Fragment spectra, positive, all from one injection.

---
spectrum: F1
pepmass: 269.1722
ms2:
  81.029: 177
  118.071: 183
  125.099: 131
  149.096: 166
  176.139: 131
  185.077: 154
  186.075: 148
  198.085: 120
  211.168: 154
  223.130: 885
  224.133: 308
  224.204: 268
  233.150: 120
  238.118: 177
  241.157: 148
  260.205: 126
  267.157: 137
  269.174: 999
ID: Precursor loses 2 H2O to 233.150, C2H6O to 223.130. No formula scored well. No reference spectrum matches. tR 4.7 min.

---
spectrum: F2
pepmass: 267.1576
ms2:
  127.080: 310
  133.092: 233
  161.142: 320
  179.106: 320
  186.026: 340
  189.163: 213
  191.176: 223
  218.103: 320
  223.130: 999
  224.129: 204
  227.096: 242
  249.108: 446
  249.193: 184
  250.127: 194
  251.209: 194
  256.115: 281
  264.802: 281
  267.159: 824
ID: Ion formula probably C15H23O4+. This scan alone may not settle the call. Some main peaks are unassigned, so the spectrum may be mixed. tR 4.7 min.

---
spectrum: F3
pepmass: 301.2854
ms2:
  91.052: 104  # C2H7N2O2+
  109.109: 104
  125.059: 90  # C7H9O2+
  144.102: 90  # C7H14NO2+
  221.066: 104
  221.089: 90
  240.169: 88
  240.232: 999  # C15H30NO+
  241.235: 99
  247.113: 93
  256.112: 137
  262.978: 79
  263.075: 88
  263.127: 96
  265.218: 82
  283.191: 82
  292.155: 93
  301.288: 471  # precursor
ID: C17H37N2O2+; most likely C17H36N2O2 as [M+H]+. No structure assigned. This scan alone may not settle the call. tR 4.7 min.
Chance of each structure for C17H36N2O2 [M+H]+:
lauramidopropyl dimethylamine oxide, CCCCCCCCCCCC(=O)NCCC[N+](C)(C)[O-], p=0.45
other, p=0.55

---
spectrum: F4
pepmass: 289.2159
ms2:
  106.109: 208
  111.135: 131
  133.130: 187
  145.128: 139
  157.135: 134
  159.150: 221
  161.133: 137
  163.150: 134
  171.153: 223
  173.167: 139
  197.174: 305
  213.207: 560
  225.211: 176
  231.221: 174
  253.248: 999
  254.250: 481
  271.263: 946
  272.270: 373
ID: Composition C19H29O2+; not identified further. This scan alone may not settle the call. Some main peaks are unassigned, so the spectrum may be mixed. tR 4.8 min.

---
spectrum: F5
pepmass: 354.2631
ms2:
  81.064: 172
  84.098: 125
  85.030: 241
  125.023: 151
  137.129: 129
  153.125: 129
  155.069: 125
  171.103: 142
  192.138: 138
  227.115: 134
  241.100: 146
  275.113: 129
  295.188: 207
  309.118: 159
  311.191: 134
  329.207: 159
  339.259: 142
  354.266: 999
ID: Ion formula probably C20H36NO4+. This scan alone may not settle the call. tR 4.8 min.

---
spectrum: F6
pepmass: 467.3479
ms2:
  145.113: 237
  161.135: 219
  164.157: 225
  165.057: 225
  172.087: 214
  238.143: 225  # C13H20NO3+
  263.169: 277
  339.265: 358
  339.292: 294
  414.299: 999  # C26H40NO3+
  415.308: 381
  432.316: 704  # C26H42NO4+
  433.311: 364  # C25H41N2O4+
  447.309: 260
  450.321: 439  # C26H44NO5+
  452.261: 306
  465.255: 439
  465.279: 947
ID: Likely glycodeoxycholic acid, CC(CCC(=O)NCC(=O)O)C1CCC2C3CCC4CC(O)CCC4(C)C3CC(O)C12C or a close isomer (C26H43NO5, [M+NH4]+). tR 4.8 min.
Chance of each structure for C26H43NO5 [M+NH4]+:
glycodeoxycholic acid, CC(CCC(=O)NCC(=O)O)C1CCC2C3CCC4CC(O)CCC4(C)C3CC(O)C12C, p=0.34
Glycohyodeoxycholic acid, CC(CCC(=O)NCC(=O)O)C1CCC2C3CC(O)C4CC(O)CCC4(C)C3CCC12C, p=0.07
Glycoursodeoxycholic acid, CC(CCC(=O)NCC(=O)O)C1CCC2C3C(O)CC4CC(O)CCC4(C)C3CCC12C, p=0.04
CC(CCC(=O)O)C1CCC2C3CCC4CC(OC(=O)CN)CCC4(C)C3CC(O)C12C, p=0.03
other, p=0.52

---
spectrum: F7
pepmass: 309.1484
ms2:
  107.048: 110  # C7H7O+
  119.051: 92  # C8H7O+
  119.088: 69
  133.063: 200  # C9H9O+
  137.060: 107  # C8H9O2+
  151.072: 71
  161.062: 83
  162.065: 123
  163.071: 69
  201.090: 77  # C13H13O2+
  229.085: 94  # C14H13O3+
  235.076: 239  # C16H11O2+
  249.129: 97  # C18H17O+
  252.084: 75
  255.103: 72  # C16H15O3+
  267.103: 78  # C17H15O3+
  277.128: 107
  309.150: 999  # precursor
ID: Ion formula probably C20H21O3+. tR 4.8 min.

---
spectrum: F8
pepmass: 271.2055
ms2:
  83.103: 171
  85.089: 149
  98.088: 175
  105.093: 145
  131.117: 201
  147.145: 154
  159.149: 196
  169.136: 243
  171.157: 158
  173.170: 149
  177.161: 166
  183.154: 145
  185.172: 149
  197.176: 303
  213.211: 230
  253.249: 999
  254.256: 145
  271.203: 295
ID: Ion formula probably C19H27O+. This scan alone may not settle the call. tR 4.8 min.

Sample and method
Sample origin: Homo sapiens
Mass spectrometer: maXis
Preparation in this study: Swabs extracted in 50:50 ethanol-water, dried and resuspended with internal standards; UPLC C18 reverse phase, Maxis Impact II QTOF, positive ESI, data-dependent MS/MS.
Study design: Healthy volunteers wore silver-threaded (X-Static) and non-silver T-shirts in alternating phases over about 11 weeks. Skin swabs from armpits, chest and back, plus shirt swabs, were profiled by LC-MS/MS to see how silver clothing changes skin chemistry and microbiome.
Clinical group: healthy
Time: Week 8
Method: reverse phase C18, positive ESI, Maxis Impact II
Material: skin swab, armpit
Title: Lululemon clothes study
